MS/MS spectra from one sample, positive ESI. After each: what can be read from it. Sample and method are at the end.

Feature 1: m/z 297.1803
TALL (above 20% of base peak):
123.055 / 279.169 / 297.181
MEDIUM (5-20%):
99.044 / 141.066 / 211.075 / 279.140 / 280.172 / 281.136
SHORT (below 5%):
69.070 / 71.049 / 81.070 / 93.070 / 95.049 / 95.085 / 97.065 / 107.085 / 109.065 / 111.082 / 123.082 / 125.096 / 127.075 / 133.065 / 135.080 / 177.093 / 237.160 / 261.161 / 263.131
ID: Losses from the precursor: H2O to 279.169, 2 H2O to 261.161. Ranked ion formulas (unconfirmed): C15H25N2O4+ (76% of fragment height). Top candidate: [M+H]+ of C15H24N2O4. If C15H25N2O4+: fragment formulas: 279.169 C15H23N2O3+, 261.161 C15H21N2O2+, 237.160 C13H21N2O2+, 141.066 C6H9N2O2+, 133.065 C9H9O+, 127.075 C7H11O2+, 123.055 C6H7N2O+, 111.082 C7H11O+, 109.065 C7H9O+, 107.085 C8H11+, 99.044 C5H7O2+, 97.065 C6H9O+, 95.085 C7H11+, 95.049 C6H7O+, 93.070 C7H9+, 81.070 C6H9+, 71.049 C4H7O+, 69.070 C5H9+. RT = 134 s

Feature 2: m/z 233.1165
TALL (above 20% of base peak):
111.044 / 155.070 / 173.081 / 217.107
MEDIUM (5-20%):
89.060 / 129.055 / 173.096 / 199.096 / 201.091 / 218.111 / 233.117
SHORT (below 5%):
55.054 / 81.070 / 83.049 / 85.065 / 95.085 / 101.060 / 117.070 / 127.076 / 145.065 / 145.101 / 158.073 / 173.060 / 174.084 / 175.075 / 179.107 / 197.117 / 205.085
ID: Tentative composition C14H17O3+. This scan alone may not settle the call. Some main peaks are unassigned, so the spectrum may be mixed. RT = 134 s

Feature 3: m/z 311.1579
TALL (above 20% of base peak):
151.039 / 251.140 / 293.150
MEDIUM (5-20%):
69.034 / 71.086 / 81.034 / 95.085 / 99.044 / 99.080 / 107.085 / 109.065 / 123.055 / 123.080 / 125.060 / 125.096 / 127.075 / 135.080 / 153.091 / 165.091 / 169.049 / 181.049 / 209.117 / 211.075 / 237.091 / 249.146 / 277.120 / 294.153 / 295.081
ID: Losses from the precursor: H2O to 293.150. Low-mass fragments fit 107.085 C8H11+, 95.085 C7H11+, 71.086 C5H11+. Ranked ion formulas (unconfirmed): C15H23N2O5+ (95% of fragment height). RT = 137 s

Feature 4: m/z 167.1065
TALL (above 20% of base peak):
81.070 [C6H9+ (C4H6O2 lost)] / 84.960 / 85.065 [C5H9O+ (C5H6O lost)] / 102.970 / 107.085 [C8H11+ (C2H4O2 lost)] / 109.065 [C7H9O+ (C3H6O lost)] / 121.101 / 123.080 / 125.096 / 149.096 / 167.107 [C10H15O2+ (precursor)]
MEDIUM (5-20%):
79.054 [C6H7+ (C4H8O2 lost)] / 91.054 [C7H7+ (C3H8O2 lost)] / 93.070 [C7H9+ (C3H6O2 lost)] / 95.085 [C7H11+ (C3H4O2 lost)] / 97.065 [C6H9O+ (C4H6O lost)] / 97.101 [C7H13+ (C3H2O2 lost)] / 105.033 [C7H5O+ (C3H10O lost)] / 108.089 / 110.068 / 111.044 [C6H7O2+ (C4H8 lost)] / 120.981 / 131.086 [C10H11+ (2 H2O lost)] / 141.055 / 143.997 / 149.132
SHORT (below 5%):
105.070 [C8H9+ (C2H6O2 lost)] / 109.101 [C8H13+ (C2H2O2 lost)]
ID: Likely formula C10H14O2 ([M+H]+, ion C10H15O2+). Estimated probability 0.82. RT = 150 s

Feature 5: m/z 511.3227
TALL (above 20% of base peak):
181.049 [C9H9O4+] / 219.101 [C13H15O3+] / 267.156 [C13H24NaO4+]
MEDIUM (5-20%):
182.053 / 220.105 / 268.159
SHORT (below 5%):
81.034 / 85.029 / 107.049 / 123.044 / 137.060 / 140.047 / 149.060 / 151.039 / 151.076 / 155.070 / 163.075 / 167.070 / 171.065 / 189.091 / 190.095 / 199.060 [C9H11O5+] / 221.107 / 259.096 / 277.106 / 325.091 / 343.102 / 447.347
ID: The ion is C26H48NaO8+. This scan alone may not settle the call. Estimated probability 0.96. RT = 152 s.
Structure candidates for C13H24O4 [2M+Na]+, most likely first: Brassylic acid, O=C(O)CCCCCCCCCCCC(=O)O (0.30) | not listed (0.70)

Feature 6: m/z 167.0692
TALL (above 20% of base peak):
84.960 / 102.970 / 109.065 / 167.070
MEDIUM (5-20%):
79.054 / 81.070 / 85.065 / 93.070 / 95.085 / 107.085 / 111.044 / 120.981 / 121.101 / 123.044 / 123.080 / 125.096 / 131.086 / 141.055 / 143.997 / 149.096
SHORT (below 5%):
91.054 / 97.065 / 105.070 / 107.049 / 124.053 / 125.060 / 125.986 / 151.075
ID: Low-mass fragments fit 107.085 C8H11+, 95.085 C7H11+, 81.070 C6H9+, 79.054 C6H7+. RT = 153 s

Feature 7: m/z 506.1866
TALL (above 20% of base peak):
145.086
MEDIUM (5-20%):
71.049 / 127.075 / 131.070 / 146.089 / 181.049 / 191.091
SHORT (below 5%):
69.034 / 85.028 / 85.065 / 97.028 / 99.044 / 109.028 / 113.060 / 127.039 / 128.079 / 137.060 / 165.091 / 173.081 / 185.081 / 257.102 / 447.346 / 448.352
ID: Ranked ion formulas (unconfirmed): C21H32NO13+ (87% of fragment height). RT = 169 s

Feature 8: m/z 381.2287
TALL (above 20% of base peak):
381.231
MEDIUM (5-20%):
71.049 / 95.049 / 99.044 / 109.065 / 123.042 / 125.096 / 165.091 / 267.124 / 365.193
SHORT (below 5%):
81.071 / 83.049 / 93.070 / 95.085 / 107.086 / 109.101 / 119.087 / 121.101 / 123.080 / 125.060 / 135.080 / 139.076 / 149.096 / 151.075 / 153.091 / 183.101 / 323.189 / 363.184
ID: Low-mass fragments fit 109.101 C8H13+, 107.086 C8H11+, 81.071 C6H9+. Ranked ion formulas (unconfirmed): C22H29N4O2+ (91% of fragment height). RT = 178 s

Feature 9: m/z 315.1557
TALL (above 20% of base peak):
107.049 [C7H7O+] / 133.065 [C9H9O+] / 143.107 [C8H15O2+] / 211.075 [C14H11O2+] / 225.091 [C15H13O2+ (C4H10O2 lost)] / 237.090 [C16H13O2+ (C3H10O2 lost)] / 279.142 / 280.145
MEDIUM (5-20%):
71.049 [C4H7O+] / 81.070 [C6H9+] / 93.070 [C7H9+] / 95.049 [C6H7O+] / 95.085 [C7H11+] / 99.045 [C5H7O2+] / 107.086 [C8H11+] / 109.065 [C7H9O+] / 111.082 [C7H11O+] / 125.096 / 127.077 / 131.049 [C9H7O+] / 135.081 / 161.098 / 175.114 / 199.078 / 212.082 / 241.086 [C15H13O3+ (C4H10O lost)] / 263.167 / 281.178
ID: The ion is C19H23O4+. Estimated probability 1.00. RT = 180 s

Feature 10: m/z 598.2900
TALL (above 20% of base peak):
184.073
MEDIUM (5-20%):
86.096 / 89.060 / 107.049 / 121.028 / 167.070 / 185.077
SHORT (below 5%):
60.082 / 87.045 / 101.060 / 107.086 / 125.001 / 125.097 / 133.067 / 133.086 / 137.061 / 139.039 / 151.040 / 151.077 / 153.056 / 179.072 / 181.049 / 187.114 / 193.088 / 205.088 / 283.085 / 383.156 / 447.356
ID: Low-mass fragments fit 89.060 C4H9O2+, 86.096 C5H12N+. RT = 194 s

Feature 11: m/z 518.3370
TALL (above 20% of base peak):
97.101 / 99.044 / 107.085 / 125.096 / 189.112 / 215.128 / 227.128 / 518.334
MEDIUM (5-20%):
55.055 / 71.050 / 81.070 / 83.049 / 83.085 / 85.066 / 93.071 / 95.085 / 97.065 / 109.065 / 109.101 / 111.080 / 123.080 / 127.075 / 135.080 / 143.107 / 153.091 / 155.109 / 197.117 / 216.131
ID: Low-mass fragments fit 109.101 C8H13+, 107.085 C8H11+, 97.101 C7H13+, 95.085 C7H11+, 93.071 C7H9+, 83.085 C6H11+, 81.070 C6H9+, 55.055 C4H7+. RT = 197 s

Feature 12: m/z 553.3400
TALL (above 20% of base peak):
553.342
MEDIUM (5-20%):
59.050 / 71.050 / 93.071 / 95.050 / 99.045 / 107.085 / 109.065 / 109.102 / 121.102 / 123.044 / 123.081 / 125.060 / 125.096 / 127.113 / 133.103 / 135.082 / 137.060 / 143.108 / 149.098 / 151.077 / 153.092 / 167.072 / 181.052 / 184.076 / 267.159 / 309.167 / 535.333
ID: Losses from the precursor: H2O to 535.333. Low-mass fragments fit 127.113 C8H15O+, 109.102 C8H13+, 107.085 C8H11+, 93.071 C7H9+, 59.050 C3H7O+. RT = 201 s

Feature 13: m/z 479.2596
TALL (above 20% of base peak):
107.049 [C7H7O+] / 125.096 / 137.060 [C8H9O2+] / 281.154 / 479.265 [C26H39O8+ (precursor)]
MEDIUM (5-20%):
59.050 [C3H7O+] / 71.050 [C4H7O+] / 83.049 [C5H7O+] / 85.065 [C5H9O+] / 93.070 [C7H9+] / 95.085 [C7H11+] / 99.044 [C5H7O2+] / 107.086 [C8H11+] / 109.065 [C7H9O+] / 119.086 [C9H11+] / 121.101 / 123.081 / 133.103 / 135.082 / 149.096 / 151.076 [C9H11O2+] / 153.091 [C9H13O2+] / 165.091 [C10H13O2+] / 181.052 / 189.130 / 211.079 / 246.092 / 447.348
ID: Tentative composition C26H39O8+. This scan alone may not settle the call. Estimated probability 0.75. RT = 202 s

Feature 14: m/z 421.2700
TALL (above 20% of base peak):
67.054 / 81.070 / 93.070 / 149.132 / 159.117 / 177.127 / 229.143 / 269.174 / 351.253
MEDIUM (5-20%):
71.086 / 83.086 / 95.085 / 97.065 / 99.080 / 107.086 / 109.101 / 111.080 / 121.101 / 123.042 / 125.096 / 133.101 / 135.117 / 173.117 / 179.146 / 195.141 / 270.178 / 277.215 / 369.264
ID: Low-mass fragments fit 159.117 C12H15+, 149.132 C11H17+, 135.117 C10H15+, 133.101 C10H13+, 109.101 C8H13+, 107.086 C8H11+, 95.085 C7H11+, 93.070 C7H9+, 83.086 C6H11+, 81.070 C6H9+, 71.086 C5H11+, 67.054 C5H7+. Ranked ion formulas (unconfirmed): C21H42O6P+ (92% of fragment height); C23H37N2O5+ (92% of fragment height). RT = 212 s

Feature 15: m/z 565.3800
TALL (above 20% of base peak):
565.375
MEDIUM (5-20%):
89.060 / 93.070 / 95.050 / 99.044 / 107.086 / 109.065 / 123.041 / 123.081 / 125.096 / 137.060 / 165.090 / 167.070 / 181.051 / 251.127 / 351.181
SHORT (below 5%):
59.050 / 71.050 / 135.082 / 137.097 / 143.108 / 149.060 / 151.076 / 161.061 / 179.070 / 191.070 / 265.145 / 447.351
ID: Low-mass fragments fit 143.108 C8H15O2+, 137.097 C9H13O+, 107.086 C8H11+, 93.070 C7H9+, 89.060 C4H9O2+, 59.050 C3H7O+. RT = 220 s

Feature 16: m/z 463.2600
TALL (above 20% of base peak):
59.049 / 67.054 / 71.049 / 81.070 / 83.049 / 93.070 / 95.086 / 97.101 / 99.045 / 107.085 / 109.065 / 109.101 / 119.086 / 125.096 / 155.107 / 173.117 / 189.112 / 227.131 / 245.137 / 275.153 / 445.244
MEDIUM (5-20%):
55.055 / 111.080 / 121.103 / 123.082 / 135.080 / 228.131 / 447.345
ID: Low-mass fragments fit 119.086 C9H11+, 109.101 C8H13+, 107.085 C8H11+, 97.101 C7H13+, 95.086 C7H11+, 93.070 C7H9+, 81.070 C6H9+, 67.054 C5H7+, 59.049 C3H7O+, 55.055 C4H7+. RT = 222 s

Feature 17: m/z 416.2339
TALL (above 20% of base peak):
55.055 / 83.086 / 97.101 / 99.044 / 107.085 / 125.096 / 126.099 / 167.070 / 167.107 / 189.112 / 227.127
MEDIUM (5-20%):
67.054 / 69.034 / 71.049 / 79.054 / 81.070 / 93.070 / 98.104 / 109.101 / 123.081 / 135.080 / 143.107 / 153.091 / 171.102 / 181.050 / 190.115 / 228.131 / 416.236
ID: Low-mass fragments fit 109.101 C8H13+, 107.085 C8H11+, 97.101 C7H13+, 93.070 C7H9+, 83.086 C6H11+, 81.070 C6H9+, 79.054 C6H7+, 67.054 C5H7+, 55.055 C4H7+. RT = 233 s

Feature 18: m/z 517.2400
TALL (above 20% of base peak):
59.049 [C3H7O+] / 71.049 [C4H7O+] / 81.070 [C6H9+] / 83.049 [C5H7O+] / 93.070 [C7H9+] / 95.049 [C6H7O+] / 95.085 [C7H11+] / 99.044 [C5H7O2+] / 107.085 [C8H11+] / 109.065 [C7H9O+] / 109.102 [C8H13+] / 111.082 [C7H11O+] / 119.085 [C9H11+] / 121.101 / 123.080 / 125.096 / 127.075 [C7H11O2+] / 133.101 [C10H13+] / 135.081 / 137.096 [C9H13O+] / 143.107 [C8H15O2+] / 145.101 [C11H13+] / 149.096 / 151.114 / 153.091 [C9H13O2+] / 165.091 [C10H13O2+] / 185.096 [C13H13O+] / 447.346
ID: Likely formula C28H36O9 ([M+H]+, ion C28H37O9+). This scan alone may not settle the call. Estimated probability 0.72. RT = 235 s

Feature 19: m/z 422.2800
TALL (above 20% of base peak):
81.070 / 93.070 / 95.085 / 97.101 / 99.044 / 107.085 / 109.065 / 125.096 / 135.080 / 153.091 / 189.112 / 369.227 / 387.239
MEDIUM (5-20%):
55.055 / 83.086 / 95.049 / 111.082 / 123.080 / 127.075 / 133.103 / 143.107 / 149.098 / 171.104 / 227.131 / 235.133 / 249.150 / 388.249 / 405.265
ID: Low-mass fragments fit 111.082 C7H11O+, 107.085 C8H11+, 97.101 C7H13+, 95.085 C7H11+, 93.070 C7H9+, 83.086 C6H11+, 81.070 C6H9+, 55.055 C4H7+. RT = 242 s

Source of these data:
Species: Homo sapiens
MS platform: Q Exactive
Preparation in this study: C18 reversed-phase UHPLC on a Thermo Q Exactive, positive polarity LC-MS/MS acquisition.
This injection: method: C18 RP-UHPLC, positive mode, Q Exactive; material: feces
Dataset: ONR HumanStudy
Repository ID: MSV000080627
